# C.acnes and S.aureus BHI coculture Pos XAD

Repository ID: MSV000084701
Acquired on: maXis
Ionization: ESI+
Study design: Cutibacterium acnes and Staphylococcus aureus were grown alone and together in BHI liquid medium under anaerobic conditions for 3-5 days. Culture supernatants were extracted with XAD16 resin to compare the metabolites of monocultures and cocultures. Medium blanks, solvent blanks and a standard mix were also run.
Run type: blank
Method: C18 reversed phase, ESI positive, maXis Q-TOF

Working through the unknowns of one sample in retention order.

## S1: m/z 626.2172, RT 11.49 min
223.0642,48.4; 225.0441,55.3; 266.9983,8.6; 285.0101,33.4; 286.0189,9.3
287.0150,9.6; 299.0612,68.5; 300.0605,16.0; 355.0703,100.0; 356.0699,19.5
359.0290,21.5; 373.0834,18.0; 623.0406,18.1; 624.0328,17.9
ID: Likely siloxane background ion.

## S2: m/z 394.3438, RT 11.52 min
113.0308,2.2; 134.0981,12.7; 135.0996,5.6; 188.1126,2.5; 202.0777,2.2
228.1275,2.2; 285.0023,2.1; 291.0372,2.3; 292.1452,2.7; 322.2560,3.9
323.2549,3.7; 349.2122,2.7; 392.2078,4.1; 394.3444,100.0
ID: Best ion formula, uncertain: C28H44N+.

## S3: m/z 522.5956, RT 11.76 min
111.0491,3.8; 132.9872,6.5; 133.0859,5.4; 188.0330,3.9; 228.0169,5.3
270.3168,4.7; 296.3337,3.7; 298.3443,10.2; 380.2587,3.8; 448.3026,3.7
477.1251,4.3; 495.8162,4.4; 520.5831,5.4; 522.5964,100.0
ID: Ion formula C36H76N+; adduct and structure open.

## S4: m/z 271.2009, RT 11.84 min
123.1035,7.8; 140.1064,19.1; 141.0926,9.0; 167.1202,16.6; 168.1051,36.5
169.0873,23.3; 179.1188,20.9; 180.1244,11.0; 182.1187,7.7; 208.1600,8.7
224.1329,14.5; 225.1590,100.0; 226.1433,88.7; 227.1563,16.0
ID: Precursor loses C2H7N to 226.1433, C2H6O to 225.1590. Formula: undetermined. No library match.

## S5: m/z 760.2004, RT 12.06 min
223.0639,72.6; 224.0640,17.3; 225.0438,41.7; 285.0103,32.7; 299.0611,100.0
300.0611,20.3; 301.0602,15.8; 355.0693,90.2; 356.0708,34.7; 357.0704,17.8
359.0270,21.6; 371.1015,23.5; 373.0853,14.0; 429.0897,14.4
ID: Likely siloxane background ion.

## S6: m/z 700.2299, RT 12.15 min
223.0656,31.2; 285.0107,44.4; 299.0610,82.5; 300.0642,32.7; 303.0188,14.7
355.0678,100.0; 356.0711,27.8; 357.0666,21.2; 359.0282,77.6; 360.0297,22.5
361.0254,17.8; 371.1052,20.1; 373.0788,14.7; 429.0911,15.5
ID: Likely siloxane background ion.

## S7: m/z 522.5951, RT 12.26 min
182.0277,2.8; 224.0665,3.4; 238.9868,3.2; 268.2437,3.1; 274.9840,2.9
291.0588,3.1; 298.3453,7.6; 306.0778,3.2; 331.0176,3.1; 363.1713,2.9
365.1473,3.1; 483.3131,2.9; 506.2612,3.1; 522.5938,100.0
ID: Best ion formula, uncertain: C36H76N+.

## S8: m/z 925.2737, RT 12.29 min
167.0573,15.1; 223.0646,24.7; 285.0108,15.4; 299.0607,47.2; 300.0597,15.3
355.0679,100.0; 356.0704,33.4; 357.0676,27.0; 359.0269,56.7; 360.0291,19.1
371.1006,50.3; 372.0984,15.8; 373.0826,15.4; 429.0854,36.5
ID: Likely siloxane background ion.
